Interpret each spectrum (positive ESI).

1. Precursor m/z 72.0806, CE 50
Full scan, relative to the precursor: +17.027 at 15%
44.0495 10 C2H6N+ loss of C2H4
48.3658 6
55.0541 31 C4H7+ loss of NH3
55.5918 5
59.0847 5
72.0807 100 precursor
Interpretation: Likely formula C4H9N ([M+H]+, ion C4H10N+). Eluted at 9.8 min.
Possible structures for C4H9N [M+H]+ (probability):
0.18 Pyrrolidine, C1CCNC1
0.04 N-methylprop-1-en-2-amine, C=C(C)NC
0.04 but-1-en-2-amine, C=C(N)CC
0.74 none of these

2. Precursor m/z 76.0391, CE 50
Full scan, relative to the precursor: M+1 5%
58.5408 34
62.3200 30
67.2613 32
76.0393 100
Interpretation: Tentative composition C2H6NO2+. This scan alone may not settle the call. Eluted at 9.8 min.

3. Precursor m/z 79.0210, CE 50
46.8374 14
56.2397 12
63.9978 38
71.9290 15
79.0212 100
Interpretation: Ion formula C2H7OS+; adduct and structure open. This scan alone may not settle the call. Eluted at 9.9 min.

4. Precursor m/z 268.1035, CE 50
52.3416 9
60.5452 9
66.2777 8
87.5564 12
105.5881 9
122.2743 9
136.0618 100 C5H6N5+
240.2398 10
265.3158 10
Interpretation: Likely formula C10H13N5O4 ([M+H]+, ion C10H14N5O4+). Eluted at 9.8 min.
Possible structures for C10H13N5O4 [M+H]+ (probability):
0.16 2-(hydroxymethyl)-5-(2-imino-1H-purin-9-yl)oxolane-3,4-diol, N=c1nc2c(c[nH]1)ncn2C1OC(CO)C(O)C1O
0.05 Adenosine, Nc1ncnc2c1ncn2C1OC(CO)C(O)C1O
0.05 2-(6-aminopurin-9-yl)oxane-3,4,5-triol, Nc1ncnc2c1ncn2C1OCC(O)C(O)C1O
0.74 none of these

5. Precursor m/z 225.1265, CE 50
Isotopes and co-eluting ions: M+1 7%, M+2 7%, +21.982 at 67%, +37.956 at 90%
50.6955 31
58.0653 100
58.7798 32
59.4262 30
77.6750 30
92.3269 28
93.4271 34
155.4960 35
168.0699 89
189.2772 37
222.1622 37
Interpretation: Ion formula C8H21N2O3S+; adduct and structure open. This scan alone may not settle the call. Much of the strong signal is not assigned to this ion. Eluted at 9.9 min.

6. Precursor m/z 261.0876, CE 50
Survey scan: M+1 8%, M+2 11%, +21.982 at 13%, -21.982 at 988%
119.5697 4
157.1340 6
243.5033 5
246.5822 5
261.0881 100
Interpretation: Ion formula C8H18N2NaO4S+; adduct and structure open. This scan alone may not settle the call. Eluted at 9.9 min.

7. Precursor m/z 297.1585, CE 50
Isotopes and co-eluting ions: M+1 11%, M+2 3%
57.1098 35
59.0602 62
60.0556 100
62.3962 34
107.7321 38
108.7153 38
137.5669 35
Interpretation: Tentative composition C18H21N2O2+. This scan alone may not settle the call. Much of the strong signal is not assigned to this ion. Eluted at 9.8 min.

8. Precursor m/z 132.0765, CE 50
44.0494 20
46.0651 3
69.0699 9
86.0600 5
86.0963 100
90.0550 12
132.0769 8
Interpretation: Ion formula C4H10N3O2+; adduct and structure open. Much of the strong signal is not assigned to this ion. The spectrum may be mixed. Eluted at 9.9 min.

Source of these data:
Mass spectrometer: Thermo Orbitrap Exploris 240
Run type: pooled QC
Sample: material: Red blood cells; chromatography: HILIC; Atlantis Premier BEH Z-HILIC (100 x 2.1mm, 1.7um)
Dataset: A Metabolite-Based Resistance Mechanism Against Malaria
